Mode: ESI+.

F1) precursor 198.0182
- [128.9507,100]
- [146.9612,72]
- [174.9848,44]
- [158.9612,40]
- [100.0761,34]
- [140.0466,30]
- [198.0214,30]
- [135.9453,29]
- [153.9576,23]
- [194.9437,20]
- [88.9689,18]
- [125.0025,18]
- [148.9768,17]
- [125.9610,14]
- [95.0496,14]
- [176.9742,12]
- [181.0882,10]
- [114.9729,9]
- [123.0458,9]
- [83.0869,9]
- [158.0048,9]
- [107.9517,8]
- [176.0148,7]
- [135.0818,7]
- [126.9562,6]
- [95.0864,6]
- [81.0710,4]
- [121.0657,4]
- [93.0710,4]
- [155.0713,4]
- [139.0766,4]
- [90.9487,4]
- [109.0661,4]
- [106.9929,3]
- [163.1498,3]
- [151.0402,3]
Reads as iron adduct ion (FeC5H13NO2Na+). Estimated probability 0.93. tR 8.4 min.

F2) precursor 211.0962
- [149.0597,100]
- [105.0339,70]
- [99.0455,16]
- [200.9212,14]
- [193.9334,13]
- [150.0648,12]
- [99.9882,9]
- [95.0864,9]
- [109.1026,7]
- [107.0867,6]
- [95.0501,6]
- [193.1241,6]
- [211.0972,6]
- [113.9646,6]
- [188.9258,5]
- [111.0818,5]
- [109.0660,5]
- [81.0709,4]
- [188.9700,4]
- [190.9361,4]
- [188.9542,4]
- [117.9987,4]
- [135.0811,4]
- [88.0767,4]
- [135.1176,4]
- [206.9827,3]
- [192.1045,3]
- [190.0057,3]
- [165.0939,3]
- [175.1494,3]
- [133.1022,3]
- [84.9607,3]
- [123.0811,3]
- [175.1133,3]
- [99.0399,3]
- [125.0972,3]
Tentatively 2-(2-Hydroxyethoxy)ethyl benzoate, O=C(OCCOCCO)c1ccccc1 (C11H14O4, [M+H]+). Class: Benzene and substituted derivatives. Estimated probability 0.63. tR 8.6 min.
Peak assignments: 211.0972 C11H15O4+ precursor | 149.0597 C9H9O2+ loss of C2H6O2 | 107.0867 C8H11+ | 105.0339 C7H5O+ | 95.0864 C7H11+ | 95.0501 C6H7O+ | 81.0709 C6H9+
Structure candidates for C11H14O4 [M+H]+, most likely first: 2-(2-Hydroxyethoxy)ethyl benzoate, O=C(OCCOCCO)c1ccccc1 (0.63) | not listed (0.37)

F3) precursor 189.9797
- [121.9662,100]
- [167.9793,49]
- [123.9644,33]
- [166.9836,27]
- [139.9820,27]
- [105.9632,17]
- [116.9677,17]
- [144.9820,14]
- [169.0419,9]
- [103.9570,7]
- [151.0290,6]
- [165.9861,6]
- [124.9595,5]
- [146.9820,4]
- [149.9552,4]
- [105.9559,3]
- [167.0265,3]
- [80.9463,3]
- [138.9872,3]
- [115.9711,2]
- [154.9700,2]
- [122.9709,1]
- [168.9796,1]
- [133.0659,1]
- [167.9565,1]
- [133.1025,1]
Reads as inorganic or metal-containing ion. This scan alone may not settle the call. Estimated probability 0.78. tR 8.8 min.

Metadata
Source given for the study: environmental samples
Instrument: Q Exactive
Sample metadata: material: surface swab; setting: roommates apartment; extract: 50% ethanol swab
Dataset: MS Human Habitat Group 4
Keywords: Room, floor, furniture, environment
